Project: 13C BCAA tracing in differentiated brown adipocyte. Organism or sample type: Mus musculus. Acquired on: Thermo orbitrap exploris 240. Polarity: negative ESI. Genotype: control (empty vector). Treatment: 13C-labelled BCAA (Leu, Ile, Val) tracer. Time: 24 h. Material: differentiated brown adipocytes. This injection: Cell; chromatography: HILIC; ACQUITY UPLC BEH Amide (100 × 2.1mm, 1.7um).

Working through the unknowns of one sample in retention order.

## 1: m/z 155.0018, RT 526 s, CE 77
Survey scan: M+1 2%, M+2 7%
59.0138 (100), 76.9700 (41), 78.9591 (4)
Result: Likely inorganic or metal-containing ion. This scan alone may not settle the call. (p = 0.78)

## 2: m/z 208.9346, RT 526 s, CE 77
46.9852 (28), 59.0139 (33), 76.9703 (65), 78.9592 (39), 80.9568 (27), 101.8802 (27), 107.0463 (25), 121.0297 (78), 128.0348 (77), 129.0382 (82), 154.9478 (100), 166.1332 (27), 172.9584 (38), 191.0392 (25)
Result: Likely inorganic or metal-containing ion. This scan alone may not settle the call. (p = 0.78)

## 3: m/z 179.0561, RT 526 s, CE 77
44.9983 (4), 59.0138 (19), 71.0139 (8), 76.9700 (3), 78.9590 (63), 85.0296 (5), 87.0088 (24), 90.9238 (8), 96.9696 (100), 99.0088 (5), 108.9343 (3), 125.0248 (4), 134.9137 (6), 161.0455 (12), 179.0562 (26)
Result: The ion is C6H11O6-. Some main peaks are unassigned, so the spectrum may be mixed. The spectrum may be mixed.

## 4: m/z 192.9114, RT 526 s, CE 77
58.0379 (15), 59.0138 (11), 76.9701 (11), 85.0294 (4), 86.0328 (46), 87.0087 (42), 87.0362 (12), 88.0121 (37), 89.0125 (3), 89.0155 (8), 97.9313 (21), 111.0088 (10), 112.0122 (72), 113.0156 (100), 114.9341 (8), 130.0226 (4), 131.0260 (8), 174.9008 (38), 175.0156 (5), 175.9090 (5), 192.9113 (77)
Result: Likely inorganic or metal-containing ion. This scan alone may not settle the call. (p = 0.78) The spectrum may be mixed.

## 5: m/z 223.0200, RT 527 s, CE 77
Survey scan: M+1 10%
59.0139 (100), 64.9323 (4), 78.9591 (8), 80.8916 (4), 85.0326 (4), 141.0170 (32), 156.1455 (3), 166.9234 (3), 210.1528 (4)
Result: Reads as salt cluster ion (C6H9O6Na2-). (p = 0.97)

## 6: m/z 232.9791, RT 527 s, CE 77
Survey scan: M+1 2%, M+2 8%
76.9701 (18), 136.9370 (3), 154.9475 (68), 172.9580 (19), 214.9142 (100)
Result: Likely inorganic or metal-containing ion. (p = 0.80)

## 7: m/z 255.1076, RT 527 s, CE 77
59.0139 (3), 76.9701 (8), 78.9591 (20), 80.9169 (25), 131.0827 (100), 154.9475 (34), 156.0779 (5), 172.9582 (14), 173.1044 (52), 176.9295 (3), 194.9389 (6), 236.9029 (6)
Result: Fragments with one fitting formula: 173.1044 C6H13N4O2-, 156.0779 C6H10N3O2-, 131.0827 C5H11N2O2-. No confident formula. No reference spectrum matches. The spectrum may be mixed.

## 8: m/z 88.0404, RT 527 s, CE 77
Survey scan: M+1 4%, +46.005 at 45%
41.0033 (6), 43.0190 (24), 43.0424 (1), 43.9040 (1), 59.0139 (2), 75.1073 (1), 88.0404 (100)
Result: Tentatively Lactamide, CC(O)C(N)=O (C3H7NO2, [M-H]-). (p = 0.66).
Possible structures for C3H7NO2 [M-H]- (probability): Lactamide, CC(O)C(N)=O: 66%; Alanine, CC(N)C(=O)O: 4%; none of these: 30%
Annotated peaks: m/z 41.0033 C2HO-; m/z 43.0190 C2H3O-; m/z 59.0139 C2H3O2-; m/z 88.0404 C3H6NO2- precursor

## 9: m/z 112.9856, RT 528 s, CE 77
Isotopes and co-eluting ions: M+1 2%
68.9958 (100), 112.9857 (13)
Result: Likely Trifluoroacetic acid, O=C(O)C(F)(F)F (C2HF3O2, [M-H]-). Likely class: Carboxylic acids and derivatives. (p = 0.82).
Possible structures for C2HF3O2 [M-H]- (probability): Trifluoroacetic acid, O=C(O)C(F)(F)F: 82%; none of these: 18%
Annotated peaks: m/z 68.9958 CF3-; m/z 112.9857 C2F3O2- precursor

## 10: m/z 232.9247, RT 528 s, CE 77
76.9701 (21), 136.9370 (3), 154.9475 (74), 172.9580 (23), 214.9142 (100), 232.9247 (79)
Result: Likely inorganic or metal-containing ion. (p = 0.80) The spectrum may be mixed.

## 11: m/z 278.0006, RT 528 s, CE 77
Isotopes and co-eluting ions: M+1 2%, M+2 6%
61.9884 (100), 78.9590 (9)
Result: Ranked ion formulas (unconfirmed): C7H9N3O5PS- (77% of fragment height). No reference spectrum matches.

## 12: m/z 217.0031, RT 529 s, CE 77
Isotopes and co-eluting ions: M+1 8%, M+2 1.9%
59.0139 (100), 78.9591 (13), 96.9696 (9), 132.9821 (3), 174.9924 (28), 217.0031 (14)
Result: Mass differences fit C2H2O to 174.9924. Fragments with one fitting formula: 59.0139 C2H3O2-. Ranked ion formulas (unconfirmed): C4H11O6P2- (64% of fragment height). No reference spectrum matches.

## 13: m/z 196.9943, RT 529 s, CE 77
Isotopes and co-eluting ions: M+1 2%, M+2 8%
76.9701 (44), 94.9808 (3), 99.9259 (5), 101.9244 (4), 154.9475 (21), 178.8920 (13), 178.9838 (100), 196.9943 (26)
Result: Likely inorganic or metal-containing ion. (p = 0.80)

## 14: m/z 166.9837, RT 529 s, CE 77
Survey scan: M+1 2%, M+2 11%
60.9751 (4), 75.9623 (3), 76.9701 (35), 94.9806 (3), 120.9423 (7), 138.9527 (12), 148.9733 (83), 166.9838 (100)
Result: Likely inorganic or metal-containing ion. (p = 0.80)

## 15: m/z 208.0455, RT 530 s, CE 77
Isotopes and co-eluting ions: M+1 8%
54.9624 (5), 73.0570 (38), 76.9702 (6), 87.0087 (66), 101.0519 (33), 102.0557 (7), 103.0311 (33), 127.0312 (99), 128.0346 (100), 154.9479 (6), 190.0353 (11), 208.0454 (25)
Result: Mass differences fit H2O to 190.0353. Fragments with one fitting formula: 87.0087 C3H3O3-. No confident formula. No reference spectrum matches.
